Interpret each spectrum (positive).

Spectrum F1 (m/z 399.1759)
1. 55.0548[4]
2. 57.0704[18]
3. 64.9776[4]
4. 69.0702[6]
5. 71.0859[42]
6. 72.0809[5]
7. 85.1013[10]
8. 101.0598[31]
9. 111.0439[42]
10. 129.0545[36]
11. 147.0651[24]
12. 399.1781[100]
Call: Small ions: 85.1013 C6H13+, 72.0809 C4H10N+, 71.0859 C5H11+, 69.0702 C5H9+, 57.0704 C4H9+, 55.0548 C4H7+. Tentative formulas, best first: C18H27N2O8+ 0.38. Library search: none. RT = 3.4 min

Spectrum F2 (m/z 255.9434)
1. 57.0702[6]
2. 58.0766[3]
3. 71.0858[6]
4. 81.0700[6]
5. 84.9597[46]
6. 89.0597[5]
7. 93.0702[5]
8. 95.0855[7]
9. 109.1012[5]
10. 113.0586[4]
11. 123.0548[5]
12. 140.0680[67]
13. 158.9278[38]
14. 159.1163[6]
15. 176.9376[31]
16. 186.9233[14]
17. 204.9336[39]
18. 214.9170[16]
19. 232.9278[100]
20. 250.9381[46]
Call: Reads as inorganic or metal-containing ion. RT = 3.4 min

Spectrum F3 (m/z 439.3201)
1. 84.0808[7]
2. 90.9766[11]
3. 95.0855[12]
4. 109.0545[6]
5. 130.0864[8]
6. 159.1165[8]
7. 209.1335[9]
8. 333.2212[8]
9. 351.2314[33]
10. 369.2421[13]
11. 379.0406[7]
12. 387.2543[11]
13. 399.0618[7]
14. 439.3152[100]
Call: Small ions: 159.1165 C12H15+, 95.0855 C7H11+, 84.0808 C5H10N+. Commonly read as 84.0808 (lysine or pipecolate immonium), though other structures fit. No confident formula. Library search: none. RT = 3.4 min

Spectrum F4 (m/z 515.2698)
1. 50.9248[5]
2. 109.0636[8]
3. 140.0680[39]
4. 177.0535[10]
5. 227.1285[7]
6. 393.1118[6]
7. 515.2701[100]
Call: Tentative composition C26H38F3N2O5+. A better scan would help confirm this. RT = 3.5 min.
Peak formulas, by exact mass: m/z 140.0680 C5H9F3N+; m/z 177.0535 C10H9O3+; m/z 515.2701 precursor
Candidates for C26H37F3N2O5 [M+H]+, with the chance of each: 25% COC(=O)C(CC(C)C(F)(F)F)NC(=O)C1CCC2C3CCC4NC(=O)CC(=O)C4(C)C3CCC12C; 75% none of these

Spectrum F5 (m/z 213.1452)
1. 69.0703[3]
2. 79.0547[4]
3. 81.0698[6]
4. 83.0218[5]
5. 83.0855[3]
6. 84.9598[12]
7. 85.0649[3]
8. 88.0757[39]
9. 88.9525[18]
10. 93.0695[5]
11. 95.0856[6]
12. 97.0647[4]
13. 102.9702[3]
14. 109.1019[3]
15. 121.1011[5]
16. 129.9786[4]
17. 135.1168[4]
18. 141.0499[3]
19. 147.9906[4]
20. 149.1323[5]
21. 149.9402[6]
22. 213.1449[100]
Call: Tentative composition C10H22NaO3+. A better scan would help confirm this. RT = 3.5 min

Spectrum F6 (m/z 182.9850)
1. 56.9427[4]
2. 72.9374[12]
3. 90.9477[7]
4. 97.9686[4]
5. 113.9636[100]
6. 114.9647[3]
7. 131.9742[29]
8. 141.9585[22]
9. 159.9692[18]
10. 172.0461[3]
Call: Reads as inorganic or metal-containing ion. RT = 3.5 min

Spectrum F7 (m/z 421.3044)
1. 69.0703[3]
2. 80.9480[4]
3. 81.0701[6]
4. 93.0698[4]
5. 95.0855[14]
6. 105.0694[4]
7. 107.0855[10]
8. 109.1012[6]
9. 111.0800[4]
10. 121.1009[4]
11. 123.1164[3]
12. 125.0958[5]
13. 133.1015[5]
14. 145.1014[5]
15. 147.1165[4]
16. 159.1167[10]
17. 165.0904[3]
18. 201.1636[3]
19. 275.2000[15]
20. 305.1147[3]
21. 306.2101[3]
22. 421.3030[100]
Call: Tentative composition C24H41N2O4+. A better scan would help confirm this. RT = 3.5 min.
Peak formulas, by exact mass: m/z 69.0703 C5H9+; m/z 81.0701 C6H9+; m/z 93.0698 C7H9+; m/z 95.0855 C7H11+; m/z 105.0694 C8H9+; m/z 107.0855 C8H11+; m/z 109.1012 C8H13+; m/z 111.0800 C7H11O+; m/z 121.1009 C9H13+; m/z 123.1164 C9H15+; m/z 125.0958 C8H13O+; m/z 133.1015 C10H13+; m/z 145.1014 C11H13+; m/z 147.1165 C11H15+; m/z 159.1167 C12H15+; m/z 165.0904 C10H13O2+; m/z 201.1636 C15H21+; m/z 275.2000 C18H27O2+; m/z 306.2101 C21H26N2+•; m/z 421.3030 precursor

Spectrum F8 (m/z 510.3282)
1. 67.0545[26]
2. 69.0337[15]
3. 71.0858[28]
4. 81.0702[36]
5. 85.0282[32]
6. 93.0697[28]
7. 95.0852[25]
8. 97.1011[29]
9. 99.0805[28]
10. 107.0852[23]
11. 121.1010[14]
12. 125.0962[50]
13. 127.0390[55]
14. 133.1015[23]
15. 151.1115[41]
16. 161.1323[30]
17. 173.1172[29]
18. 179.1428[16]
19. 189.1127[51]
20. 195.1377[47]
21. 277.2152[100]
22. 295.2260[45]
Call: Likely formula C24H44O10 ([M+NH4]+, ion C24H48NO10+). RT = 3.5 min.
Peak formulas, by exact mass: m/z 67.0545 C5H7+; m/z 69.0337 C4H5O+; m/z 71.0858 C5H11+; m/z 81.0702 C6H9+; m/z 85.0282 C4H5O2+; m/z 93.0697 C7H9+; m/z 95.0852 C7H11+; m/z 97.1011 C7H13+; m/z 99.0805 C6H11O+; m/z 107.0852 C8H11+; m/z 121.1010 C9H13+; m/z 125.0962 C8H13O+; m/z 127.0390 C6H7O3+; m/z 133.1015 C10H13+; m/z 151.1115 C10H15O+; m/z 161.1323 C12H17+; m/z 173.1172 C9H17O3+; m/z 179.1428 C12H19O+; m/z 189.1127 C9H17O4+; m/z 195.1377 C12H19O2+; m/z 277.2152 C18H29O2+

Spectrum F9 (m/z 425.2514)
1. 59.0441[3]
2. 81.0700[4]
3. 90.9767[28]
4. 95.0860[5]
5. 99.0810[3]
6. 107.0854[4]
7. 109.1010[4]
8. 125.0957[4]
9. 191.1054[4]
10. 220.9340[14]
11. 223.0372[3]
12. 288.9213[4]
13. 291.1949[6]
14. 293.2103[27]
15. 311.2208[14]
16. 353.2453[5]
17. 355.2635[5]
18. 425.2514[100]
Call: Tentative composition C21H38NaO7+. Another ion of the same compound would help confirm this. RT = 3.5 min.
Peak formulas, by exact mass: m/z 81.0700 C6H9+; m/z 95.0860 C7H11+; m/z 99.0810 C6H11O+; m/z 107.0854 C8H11+; m/z 109.1010 C8H13+; m/z 125.0957 C8H13O+; m/z 425.2514 precursor

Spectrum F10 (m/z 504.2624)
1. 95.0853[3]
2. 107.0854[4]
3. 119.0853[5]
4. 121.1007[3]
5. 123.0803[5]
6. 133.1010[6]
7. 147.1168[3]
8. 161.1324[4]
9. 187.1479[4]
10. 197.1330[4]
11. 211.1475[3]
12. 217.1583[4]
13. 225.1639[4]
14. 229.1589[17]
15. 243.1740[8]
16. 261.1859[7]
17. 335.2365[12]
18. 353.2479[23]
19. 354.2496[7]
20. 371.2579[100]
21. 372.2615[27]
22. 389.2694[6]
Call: Ion formula C24H42NO8S+; adduct and structure open. RT = 3.5 min

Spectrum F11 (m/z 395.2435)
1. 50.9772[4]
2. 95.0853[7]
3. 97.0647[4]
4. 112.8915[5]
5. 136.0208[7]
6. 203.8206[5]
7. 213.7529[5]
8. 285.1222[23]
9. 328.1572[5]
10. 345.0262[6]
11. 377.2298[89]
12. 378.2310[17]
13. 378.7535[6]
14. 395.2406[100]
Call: Tentative formulas, best first: C22H35O6+ 0.64. If right, neutral C22H34O6, [M+H]+. If C22H35O6+: peaks explained: 377.2298 C22H33O5+, 97.0647 C6H9O+, 95.0853 C7H11+. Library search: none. RT = 3.5 min

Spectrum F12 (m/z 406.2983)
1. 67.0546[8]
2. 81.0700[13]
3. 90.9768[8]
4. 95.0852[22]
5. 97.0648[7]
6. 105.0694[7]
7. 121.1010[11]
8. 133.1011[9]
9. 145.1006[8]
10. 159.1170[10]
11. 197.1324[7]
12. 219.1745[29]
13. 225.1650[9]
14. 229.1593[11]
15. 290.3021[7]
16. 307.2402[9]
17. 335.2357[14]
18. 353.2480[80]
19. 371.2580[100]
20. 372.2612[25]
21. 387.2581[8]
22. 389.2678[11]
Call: [M+NH4]+ of C24H36O4; a weak lead is 3,12-Diketocholanic acid, CC(CCC(=O)O)C1CCC2C3CCC4CC(=O)CCC4(C)C3CC(=O)C12C or something close to it. Likely class: Steroids and steroid derivatives. RT = 3.5 min.
Peak formulas, by exact mass: m/z 67.0546 C5H7+; m/z 81.0700 C6H9+; m/z 95.0852 C7H11+; m/z 97.0648 C6H9O+; m/z 105.0694 C8H9+; m/z 121.1010 C9H13+; m/z 133.1011 C10H13+; m/z 145.1006 C11H13+; m/z 159.1170 C12H15+; m/z 197.1324 C15H17+; m/z 219.1745 C15H23O+; m/z 229.1593 C16H21O+; m/z 307.2402 C23H31+ (loss of CH9NO4); m/z 335.2357 C24H31O+ (loss of H9NO3); m/z 353.2480 C24H33O2+ (loss of 2 H2O + NH3); m/z 371.2580 C24H35O3+ (loss of H2O + NH3); m/z 389.2678 C24H37O4+ (loss of NH3)
Candidates for C24H36O4 [M+NH4]+, with the chance of each: 44% 3,12-Diketocholanic acid, CC(CCC(=O)O)C1CCC2C3CCC4CC(=O)CCC4(C)C3CC(=O)C12C; 6% 3,6-Diketocholanic acid, CC(CCC(=O)O)C1CCC2C3CC(=O)C4CC(=O)CCC4(C)C3CCC12C; 50% none of these

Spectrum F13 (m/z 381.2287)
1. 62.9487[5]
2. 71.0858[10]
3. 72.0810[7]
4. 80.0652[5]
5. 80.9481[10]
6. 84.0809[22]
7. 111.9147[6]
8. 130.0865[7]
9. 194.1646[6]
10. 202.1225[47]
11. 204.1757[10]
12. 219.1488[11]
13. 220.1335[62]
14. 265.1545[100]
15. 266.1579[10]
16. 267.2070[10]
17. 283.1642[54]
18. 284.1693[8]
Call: Small ions: 84.0809 C5H10N+, 72.0810 C4H10N+, 71.0858 C5H11+. Commonly read as 84.0809 (lysine or pipecolate immonium), though other structures fit. No confident formula. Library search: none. RT = 3.6 min

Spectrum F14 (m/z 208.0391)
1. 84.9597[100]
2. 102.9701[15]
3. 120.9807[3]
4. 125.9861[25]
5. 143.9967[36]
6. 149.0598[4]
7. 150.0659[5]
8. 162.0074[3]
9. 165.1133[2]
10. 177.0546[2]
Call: Reads as calcium adduct ion (CaC7H10N3O2+). RT = 3.6 min

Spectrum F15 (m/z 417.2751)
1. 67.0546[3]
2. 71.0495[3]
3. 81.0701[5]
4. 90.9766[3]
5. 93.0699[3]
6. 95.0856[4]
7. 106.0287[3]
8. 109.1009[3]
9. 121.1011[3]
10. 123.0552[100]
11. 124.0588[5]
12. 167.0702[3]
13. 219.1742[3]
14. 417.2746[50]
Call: Tentative formulas, best first: C24H37N2O4+ 0.36. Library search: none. RT = 3.6 min

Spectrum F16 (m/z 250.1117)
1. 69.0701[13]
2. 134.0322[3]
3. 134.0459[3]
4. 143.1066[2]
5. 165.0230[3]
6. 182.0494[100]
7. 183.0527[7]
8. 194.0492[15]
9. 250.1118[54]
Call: [M+H]+ of C11H15N5S; best candidate, uncertain: N-(3-methylbut-2-enyl)-2-methylsulfanyl-7H-purin-6-amine, CSc1nc(NCC=C(C)C)c2[nH]cnc2n1. RT = 3.6 min.
Peak formulas, by exact mass: m/z 69.0701 C5H9+; m/z 182.0494 C6H8N5S+ (loss of C5H8); m/z 194.0492 C7H8N5S+ (loss of C4H8); m/z 250.1118 precursor
Candidates for C11H15N5S [M+H]+, with the chance of each: 62% N-(3-methylbut-2-enyl)-2-methylsulfanyl-7H-purin-6-amine, CSc1nc(NCC=C(C)C)c2[nH]cnc2n1; 38% none of these

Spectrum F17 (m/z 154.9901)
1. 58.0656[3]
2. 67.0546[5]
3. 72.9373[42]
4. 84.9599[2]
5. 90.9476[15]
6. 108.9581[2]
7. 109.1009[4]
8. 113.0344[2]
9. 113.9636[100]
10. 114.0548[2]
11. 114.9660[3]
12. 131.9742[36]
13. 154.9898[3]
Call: Reads as inorganic or metal-containing ion. RT = 3.6 min

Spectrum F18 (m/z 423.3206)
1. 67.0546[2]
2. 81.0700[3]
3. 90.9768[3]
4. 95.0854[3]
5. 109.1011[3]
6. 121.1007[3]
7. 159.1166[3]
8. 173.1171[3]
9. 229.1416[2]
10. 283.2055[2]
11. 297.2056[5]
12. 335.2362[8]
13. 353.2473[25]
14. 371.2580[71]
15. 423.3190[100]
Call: Ion formula C24H43N2O4+; adduct and structure open. Another ion of the same compound would help confirm this. RT = 3.6 min

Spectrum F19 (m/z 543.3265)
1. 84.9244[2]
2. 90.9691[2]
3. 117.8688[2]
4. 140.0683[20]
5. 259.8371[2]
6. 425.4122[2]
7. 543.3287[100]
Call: Tentative composition C30H48NaO7+. Another ion of the same compound would help confirm this. RT = 3.7 min

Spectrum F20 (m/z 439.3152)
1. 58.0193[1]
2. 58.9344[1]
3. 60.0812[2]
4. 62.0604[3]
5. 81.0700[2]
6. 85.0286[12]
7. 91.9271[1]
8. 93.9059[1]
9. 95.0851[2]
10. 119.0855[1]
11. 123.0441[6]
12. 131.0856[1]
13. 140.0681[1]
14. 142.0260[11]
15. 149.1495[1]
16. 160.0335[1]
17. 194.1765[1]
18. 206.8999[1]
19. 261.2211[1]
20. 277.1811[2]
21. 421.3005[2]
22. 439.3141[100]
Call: Tentative composition C24H43N2O5+. Another ion of the same compound would help confirm this. RT = 3.7 min.
Peak formulas, by exact mass: m/z 60.0812 C3H10N+; m/z 62.0604 C2H8NO+; m/z 81.0700 C6H9+; m/z 85.0286 C4H5O2+; m/z 95.0851 C7H11+; m/z 119.0855 C9H11+; m/z 123.0441 C7H7O2+; m/z 131.0856 C10H11+; m/z 142.0260 C6H6O4+•; m/z 261.2211 C18H29O+; m/z 277.1811 C17H25O3+; m/z 439.3141 precursor

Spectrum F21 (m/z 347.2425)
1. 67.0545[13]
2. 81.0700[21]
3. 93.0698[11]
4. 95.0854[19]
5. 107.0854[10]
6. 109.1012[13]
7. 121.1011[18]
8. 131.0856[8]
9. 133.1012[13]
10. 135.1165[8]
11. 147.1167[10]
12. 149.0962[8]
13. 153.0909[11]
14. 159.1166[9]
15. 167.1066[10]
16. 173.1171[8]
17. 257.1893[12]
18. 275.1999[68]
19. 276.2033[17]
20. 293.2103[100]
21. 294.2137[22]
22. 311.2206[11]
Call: Likely formula C18H34O6 ([M+H]+, ion C18H35O6+). Likely class: Fatty Acyls. RT = 3.7 min.
Peak formulas, by exact mass: m/z 67.0545 C5H7+; m/z 81.0700 C6H9+; m/z 93.0698 C7H9+; m/z 95.0854 C7H11+; m/z 107.0854 C8H11+; m/z 109.1012 C8H13+; m/z 121.1011 C9H13+; m/z 131.0856 C10H11+; m/z 133.1012 C10H13+; m/z 135.1165 C10H15+; m/z 147.1167 C11H15+; m/z 149.0962 C10H13O+; m/z 153.0909 C9H13O2+; m/z 159.1166 C12H15+; m/z 167.1066 C10H15O2+; m/z 173.1171 C9H17O3+; m/z 257.1893 C18H25O+ (loss of H10O5); m/z 275.1999 C18H27O2+ (loss of H8O4); m/z 293.2103 C18H29O3+ (loss of 3 H2O); m/z 311.2206 C18H31O4+ (loss of 2 H2O)
Candidates for C18H34O6 [M+H]+, with the chance of each: 30% Phloionic acid, O=C(O)CCCCCCCC(O)C(O)CCCCCCCC(=O)O; 70% none of these

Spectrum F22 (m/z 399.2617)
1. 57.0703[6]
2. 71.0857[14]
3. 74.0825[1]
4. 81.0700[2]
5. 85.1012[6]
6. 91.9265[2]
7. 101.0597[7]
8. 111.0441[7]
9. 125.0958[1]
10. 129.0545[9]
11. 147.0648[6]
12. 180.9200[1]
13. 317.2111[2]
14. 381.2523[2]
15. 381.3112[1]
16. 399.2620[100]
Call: Tentative composition C22H36N2NaO3+. Another ion of the same compound would help confirm this. RT = 3.7 min.
Peak formulas, by exact mass: m/z 57.0703 C4H9+; m/z 71.0857 C5H11+; m/z 81.0700 C6H9+; m/z 85.1012 C6H13+; m/z 101.0597 C5H9O2+; m/z 111.0441 C6H7O2+; m/z 125.0958 C8H13O+; m/z 129.0545 C6H9O3+; m/z 317.2111 C20H29O3+ (loss of C2H7N2Na); m/z 381.2523 C22H34N2NaO2+ (loss of H2O); m/z 399.2620 precursor

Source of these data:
Species: Mus musculus
Acquired on: Q Exactive
Preparation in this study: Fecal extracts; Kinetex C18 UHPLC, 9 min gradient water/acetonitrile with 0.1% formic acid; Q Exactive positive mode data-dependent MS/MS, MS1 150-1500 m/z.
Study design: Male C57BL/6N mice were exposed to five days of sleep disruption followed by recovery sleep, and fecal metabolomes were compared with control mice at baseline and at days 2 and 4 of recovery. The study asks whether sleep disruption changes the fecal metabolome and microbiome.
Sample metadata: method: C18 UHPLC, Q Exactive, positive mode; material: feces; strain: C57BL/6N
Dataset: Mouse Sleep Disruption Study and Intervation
Keywords: Sleep Disruption
